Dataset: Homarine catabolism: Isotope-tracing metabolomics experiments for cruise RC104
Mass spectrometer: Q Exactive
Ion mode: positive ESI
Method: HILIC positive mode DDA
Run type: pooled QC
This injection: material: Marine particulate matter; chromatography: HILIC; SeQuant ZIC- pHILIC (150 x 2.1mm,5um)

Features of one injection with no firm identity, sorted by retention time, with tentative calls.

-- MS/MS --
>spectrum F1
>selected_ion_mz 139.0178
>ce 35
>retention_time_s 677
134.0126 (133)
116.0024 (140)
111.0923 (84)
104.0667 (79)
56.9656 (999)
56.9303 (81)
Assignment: Likely calcium adduct ion: CaC4H7N2O+. (p = 0.59)

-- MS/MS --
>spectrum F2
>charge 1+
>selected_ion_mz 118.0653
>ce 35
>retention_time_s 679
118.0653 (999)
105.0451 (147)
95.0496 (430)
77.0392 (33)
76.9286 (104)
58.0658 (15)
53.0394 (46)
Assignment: Ion formula probably C8H8N+.

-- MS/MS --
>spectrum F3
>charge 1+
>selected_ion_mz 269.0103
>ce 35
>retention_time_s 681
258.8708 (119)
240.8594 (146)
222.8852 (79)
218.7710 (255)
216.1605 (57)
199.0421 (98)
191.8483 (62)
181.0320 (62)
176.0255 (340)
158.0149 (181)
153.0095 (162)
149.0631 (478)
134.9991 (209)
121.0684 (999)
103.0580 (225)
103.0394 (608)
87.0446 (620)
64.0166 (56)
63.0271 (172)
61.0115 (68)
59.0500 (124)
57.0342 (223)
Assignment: No confident match or formula. The spectrum may be mixed.

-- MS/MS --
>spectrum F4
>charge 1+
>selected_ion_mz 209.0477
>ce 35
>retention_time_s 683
209.0478 (820) <C7H13O5S+ precursor>
163.0198 (41)
147.0288 (48) <C5H7O5+ loss of C2H6S>
145.0095 (53)
119.0341 (870) <C4H7O4+ loss of C3H6OS>
101.0238 (46) <C4H5O3+ loss of C3H8O2S>
89.0239 (553) <C3H5O3+ loss of C4H8O2S>
83.0134 (23)
75.0447 (26)
71.0135 (159) <C3H3O2+ loss of C4H10O3S>
63.0270 (999) <C2H7S+ loss of C5H6O5>
61.0115 (21)
57.0343 (708) <C3H5O+ loss of C4H8O4S>
55.0186 (173) <C3H3O+ loss of C4H10O4S>
Assignment: Ion formula probably C7H13O5S+. (p = 0.85).
Candidates for C7H13O5S [M]+, with the chance of each: C[S+](C)CC(C(=O)O)C(O)C(=O)O (in silico) (0.09); C[S+](C)CC(O)C(O)C(=O)C(=O)O (in silico) (0.07); something else (0.84)

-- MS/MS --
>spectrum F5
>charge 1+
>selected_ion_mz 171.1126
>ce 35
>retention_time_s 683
171.1127 (999) <C8H15N2O2+ precursor>
154.0864 (29) <C8H12NO2+ loss of NH3>
125.1074 (546) <C7H13N2+ loss of CH2O2>
108.0810 (16)
100.1124 (23) <C6H14N+ loss of C2HNO2>
89.0714 (165) <C3H9N2O+ loss of C5H6O>
83.0860 (39) <C6H11+ loss of C2H4N2O2>
74.9315 (12)
72.0450 (102) <C3H6NO+ loss of C5H9NO>
55.0550 (12)
Assignment: C8H15N2O2+; most likely C8H14N2O2 as [M+H]+. No structure assigned. (p = 0.84) The spectrum may be mixed.

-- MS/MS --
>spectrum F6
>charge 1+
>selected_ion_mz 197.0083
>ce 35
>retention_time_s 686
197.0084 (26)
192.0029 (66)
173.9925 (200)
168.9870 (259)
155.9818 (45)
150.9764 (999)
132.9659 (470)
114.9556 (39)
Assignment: Reads as inorganic or metal-containing ion. (p = 0.80)

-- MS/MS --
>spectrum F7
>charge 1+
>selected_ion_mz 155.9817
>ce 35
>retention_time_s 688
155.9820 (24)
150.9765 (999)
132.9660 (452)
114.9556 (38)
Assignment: Reads as inorganic or metal-containing ion. (p = 0.80)

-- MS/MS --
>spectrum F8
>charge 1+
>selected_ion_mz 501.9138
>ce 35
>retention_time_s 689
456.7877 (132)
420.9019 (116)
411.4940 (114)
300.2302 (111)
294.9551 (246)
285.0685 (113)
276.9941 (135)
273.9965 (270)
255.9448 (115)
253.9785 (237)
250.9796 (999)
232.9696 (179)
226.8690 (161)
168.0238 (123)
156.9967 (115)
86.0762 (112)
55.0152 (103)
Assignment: Reads as inorganic or metal-containing ion. (p = 0.80)
